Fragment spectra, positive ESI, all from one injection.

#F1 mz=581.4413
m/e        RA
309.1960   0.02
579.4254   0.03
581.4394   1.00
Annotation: Ion formula probably C32H62NaO7+. This ion alone may not settle the call. It comes off at 420 s.

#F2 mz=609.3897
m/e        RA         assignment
168.1379   0.02
241.0877   0.05
259.0961   0.15       C15H15O4+
260.1000   0.03
271.0970   0.28       C16H15O4+
272.0997   0.04
273.1120   1.00       C16H17O4+
274.1146   0.16
423.2163   0.02
440.2426   0.04       C26H34NO5+
Annotation: [M+H]+ of C36H52N2O6; best candidate, uncertain: COc1cc(CNC(=O)CCCCC=CC(C)C)cc(-c2cc(CNC(=O)CCCCC=CC(C)C)cc(OC)c2O)c1O. Estimated probability 0.54. It comes off at 435 s.
Structure candidates for C36H52N2O6 [M+H]+, most likely first: COc1cc(CNC(=O)CCCCC=CC(C)C)cc(-c2cc(CNC(=O)CCCCC=CC(C)C)cc(OC)c2O)c1O 0.54; COc1c(O)ccc(CNC(=O)CCCCC=CC(C)C)c1-c1c(CNC(=O)CCCCC=CC(C)C)ccc(O)c1OC 0.06; COc1cc(CNC(=O)CCCCC=CC(C)C)cc(-c2c(CNC(=O)CCCCC=CC(C)C)ccc(O)c2OC)c1O 0.06; COc1cc(CNC(=O)CCCCC=CC(C)C)ccc1Oc1cc(CNC(=O)CCCCC=CC(C)C)cc(OC)c1O 0.05; something else 0.29

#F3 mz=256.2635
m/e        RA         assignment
88.0762    0.06       C4H10NO+
102.0917   0.06       C5H12NO+
116.1070   0.03       C6H14NO+
130.1224   0.02
172.1696   0.73       C10H22NO+ (loss of C6H12)
173.1729   0.07
256.2632   1.00       C16H34NO+ precursor
Annotation: [M+H]+ of C16H33NO; best candidate, uncertain: N-hexyldecanamide, CCCCCCCCCC(=O)NCCCCCC. Estimated probability 0.70. It comes off at 443 s.
Structure candidates for C16H33NO [M+H]+, most likely first: N-hexyldecanamide, CCCCCCCCCC(=O)NCCCCCC 0.70; something else 0.30

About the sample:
Source given for the study: food metagenome
MS platform: maXis
Preparation in this study: Foods extracted in ethanol; C18 reversed-phase UHPLC on a Bruker maXis Impact, positive polarity LC-MS/MS.
Dose: 10x dilution
Method: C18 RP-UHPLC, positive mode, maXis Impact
Extract: ethanol
Material: food
Dataset: FOOD Project - Plate 1
